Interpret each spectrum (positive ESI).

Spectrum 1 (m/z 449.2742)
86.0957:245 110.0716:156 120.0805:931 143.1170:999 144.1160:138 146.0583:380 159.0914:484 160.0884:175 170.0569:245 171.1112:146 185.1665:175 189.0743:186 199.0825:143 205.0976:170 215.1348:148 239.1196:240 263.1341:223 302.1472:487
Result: Tentative composition C23H37N4O5+. A better scan would help confirm this. Confidence 0.75. Observed at 254 s.
Peaks:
  86.0957 C5H12N+
  110.0716 C5H8N3+
  120.0805 C8H10N+
  143.1170 C7H15N2O+
  146.0583 C7H6N4+•
  159.0914 C10H11N2+
  160.0884 C11H12O+•
  170.0569 C8H10O4+•
  199.0825 C7H11N4O3+
  205.0976 C11H13N2O2+
  263.1341 C9H19N4O5+

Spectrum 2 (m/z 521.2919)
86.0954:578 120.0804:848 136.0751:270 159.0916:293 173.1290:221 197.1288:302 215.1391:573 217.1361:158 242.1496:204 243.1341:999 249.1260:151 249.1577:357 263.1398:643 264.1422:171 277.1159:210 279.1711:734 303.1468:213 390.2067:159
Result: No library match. Formula: undetermined. Small ions: 159.0916 C10H11N2+, 136.0751 C8H10NO+, 120.0804 C8H10N+. Often a marker: 159.0916 (tryptophan immonium), 136.0751 (tyrosine immonium), 120.0804 (phenylalanine immonium); isomers are possible. Observed at 254 s.

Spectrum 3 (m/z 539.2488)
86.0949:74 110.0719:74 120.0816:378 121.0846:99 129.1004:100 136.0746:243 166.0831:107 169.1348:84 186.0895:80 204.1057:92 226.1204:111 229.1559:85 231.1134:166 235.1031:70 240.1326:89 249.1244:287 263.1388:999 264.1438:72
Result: Tentative composition C28H35N4O7+. Confidence 0.57. Observed at 254 s.
Peaks:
  110.0719 C5H8N3+
  136.0746 C8H10NO+
  235.1031 C7H15N4O5+
  249.1244 C16H15N3+•
  263.1388 C14H19N2O3+

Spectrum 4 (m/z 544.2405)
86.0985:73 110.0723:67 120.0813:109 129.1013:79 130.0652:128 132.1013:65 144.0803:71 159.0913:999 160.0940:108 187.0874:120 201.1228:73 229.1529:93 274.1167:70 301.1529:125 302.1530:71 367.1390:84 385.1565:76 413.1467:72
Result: Likely formula C26H33N5O8 ([M+H]+, ion C26H34N5O8+). Confidence 0.73. Observed at 255 s.
Peaks:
  120.0813 C8H10N+
  129.1013 C6H13N2O+
  130.0652 C9H8N+
  132.1013 C6H14NO2+
  144.0803 C10H10N+
  159.0913 C10H11N2+
  201.1228 C9H17N2O3+
  302.1530 C21H20NO+

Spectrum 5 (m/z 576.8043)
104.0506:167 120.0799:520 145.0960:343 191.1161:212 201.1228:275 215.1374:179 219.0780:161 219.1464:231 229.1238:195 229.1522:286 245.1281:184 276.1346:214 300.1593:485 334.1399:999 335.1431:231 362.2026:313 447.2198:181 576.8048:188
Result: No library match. Formula: undetermined. Small ions: 120.0799 C8H10N+. Often a marker: 120.0799 (phenylalanine immonium); isomers are possible. Observed at 255 s.

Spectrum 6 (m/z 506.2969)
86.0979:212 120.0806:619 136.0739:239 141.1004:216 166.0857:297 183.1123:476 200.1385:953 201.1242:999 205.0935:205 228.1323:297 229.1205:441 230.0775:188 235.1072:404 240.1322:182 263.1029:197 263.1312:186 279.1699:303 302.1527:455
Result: Tentative composition C25H40N5O6+. A better scan would help confirm this. Confidence 0.65. Observed at 255 s.
Peaks:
  120.0806 C8H10N+
  136.0739 C6H8N4+•
  166.0857 C9H12NO2+
  183.1123 C9H15N2O2+
  200.1385 C9H18N3O2+
  205.0935 C6H13N4O4+
  229.1205 C13H15N3O+•
  235.1072 C12H15N2O3+
  263.1029 C13H15N2O4+
  279.1699 C15H23N2O3+

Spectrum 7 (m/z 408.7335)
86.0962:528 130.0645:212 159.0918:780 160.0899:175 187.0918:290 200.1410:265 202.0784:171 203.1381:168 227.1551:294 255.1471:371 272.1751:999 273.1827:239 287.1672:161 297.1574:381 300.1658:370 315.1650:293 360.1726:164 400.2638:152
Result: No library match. Formula: undetermined. Small ions: 159.0918 C10H11N2+, 130.0645 C9H8N+, 86.0962 C5H12N+. Often a marker: 159.0918 (tryptophan immonium), 130.0645 (indole methylene), 86.0962 (leucine or isoleucine immonium); isomers are possible. Observed at 256 s.

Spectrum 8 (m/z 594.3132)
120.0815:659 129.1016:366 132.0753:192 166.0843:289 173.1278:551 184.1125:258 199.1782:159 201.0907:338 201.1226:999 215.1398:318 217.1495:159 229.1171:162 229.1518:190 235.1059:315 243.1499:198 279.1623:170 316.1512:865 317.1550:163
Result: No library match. Formula: undetermined. Small ions: 173.1278 C8H17N2O2+, 129.1016 C6H13N2O+. Observed at 257 s.

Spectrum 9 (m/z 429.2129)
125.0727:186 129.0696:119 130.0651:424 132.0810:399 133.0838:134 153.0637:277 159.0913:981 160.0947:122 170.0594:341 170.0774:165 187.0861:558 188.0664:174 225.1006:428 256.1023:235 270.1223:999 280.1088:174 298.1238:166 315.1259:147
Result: Tentative composition C22H29N4O5+. A better scan would help confirm this. Confidence 0.76. Observed at 258 s.
Peaks:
  129.0696 C10H9+
  130.0651 C9H8N+
  132.0810 C9H10N+
  159.0913 C10H11N2+
  170.0594 C11H8NO+
  170.0774 C3H12N3O5+
  187.0861 C11H11N2O+
  188.0664 C6H10N3O4+
  270.1223 C15H16N3O2+
  280.1088 C18H16O3+•

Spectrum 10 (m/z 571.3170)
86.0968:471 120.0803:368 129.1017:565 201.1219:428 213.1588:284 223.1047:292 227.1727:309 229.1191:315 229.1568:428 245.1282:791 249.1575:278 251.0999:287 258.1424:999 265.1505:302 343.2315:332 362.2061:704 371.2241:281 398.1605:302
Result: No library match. Formula: undetermined. Small ions: 129.1017 C6H13N2O+, 120.0803 C8H10N+, 86.0968 C5H12N+. Often a marker: 120.0803 (phenylalanine immonium), 86.0968 (leucine or isoleucine immonium); isomers are possible. Observed at 258 s.

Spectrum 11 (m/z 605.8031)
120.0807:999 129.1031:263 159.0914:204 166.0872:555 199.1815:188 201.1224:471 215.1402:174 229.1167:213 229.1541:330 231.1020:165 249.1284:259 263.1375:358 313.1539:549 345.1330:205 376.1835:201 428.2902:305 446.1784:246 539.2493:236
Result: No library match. Formula: undetermined. Small ions: 159.0914 C10H11N2+, 120.0807 C8H10N+. Often a marker: 159.0914 (tryptophan immonium), 120.0807 (phenylalanine immonium); isomers are possible. Observed at 259 s.

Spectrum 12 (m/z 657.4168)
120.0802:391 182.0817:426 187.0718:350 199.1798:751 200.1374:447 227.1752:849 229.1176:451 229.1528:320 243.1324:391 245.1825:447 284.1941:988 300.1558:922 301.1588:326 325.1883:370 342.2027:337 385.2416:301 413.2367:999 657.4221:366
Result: Likely formula C31H56N6O9 ([M+H]+, ion C31H57N6O9+). Confidence 0.88. Observed at 262 s.
Peaks:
  120.0802 C8H10N+
  182.0817 C9H12NO3+
  199.1798 C11H23N2O+
  227.1752 C12H23N2O2+
  229.1176 C10H17N2O4+
  284.1941 C12H24N6O2+•
  385.2416 C17H37O9+
  657.4221 C31H57N6O9+ precursor

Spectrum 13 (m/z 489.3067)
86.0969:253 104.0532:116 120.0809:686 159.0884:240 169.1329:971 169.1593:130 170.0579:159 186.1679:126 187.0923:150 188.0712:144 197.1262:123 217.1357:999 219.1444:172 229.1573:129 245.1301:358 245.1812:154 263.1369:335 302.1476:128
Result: Tentative composition C26H41N4O5+. This spectrum alone may not be enough to confirm it. Confidence 0.69. Observed at 263 s.
Peaks:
  86.0969 C5H12N+
  120.0809 C8H10N+
  169.1329 C9H17N2O+
  169.1593 C11H21O+
  219.1444 C8H19N4O3+
  229.1573 C16H21O+

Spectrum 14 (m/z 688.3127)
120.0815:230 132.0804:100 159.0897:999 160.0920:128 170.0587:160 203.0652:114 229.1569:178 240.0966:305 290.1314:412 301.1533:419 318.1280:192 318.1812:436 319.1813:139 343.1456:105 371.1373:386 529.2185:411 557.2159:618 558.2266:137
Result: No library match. Formula: undetermined. Small ions: 132.0804 C9H10N+. Observed at 264 s.

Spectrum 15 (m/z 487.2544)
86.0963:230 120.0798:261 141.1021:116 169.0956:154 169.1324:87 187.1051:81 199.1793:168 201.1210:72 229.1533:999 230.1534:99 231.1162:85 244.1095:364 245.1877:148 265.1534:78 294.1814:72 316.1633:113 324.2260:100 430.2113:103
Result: Likely formula C25H34N4O6 ([M+H]+, ion C25H35N4O6+). A better scan would help confirm this. Confidence 0.72. Observed at 267 s.
Peaks:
  86.0963 C5H12N+
  120.0798 C8H10N+
  141.1021 C7H13N2O+
  169.1324 C9H17N2O+
  199.1793 C11H23N2O+
  229.1533 C11H21N2O3+
  230.1534 C15H20NO+
  231.1162 C18H15+
  244.1095 C15H16O3+•
  245.1877 C15H23N3+•
  265.1534 C14H21N2O3+
  294.1814 C15H24N3O3+
  316.1633 C14H24N2O6+•

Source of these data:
Sample origin: Homo sapiens
Acquired on: maXis
Extract: ethyl acetate and methanol
Clinical group: cystic fibrosis
Method: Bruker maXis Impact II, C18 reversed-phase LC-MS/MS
Material: sputum
Dataset: Longitudinal CF Sputum Samples
Repository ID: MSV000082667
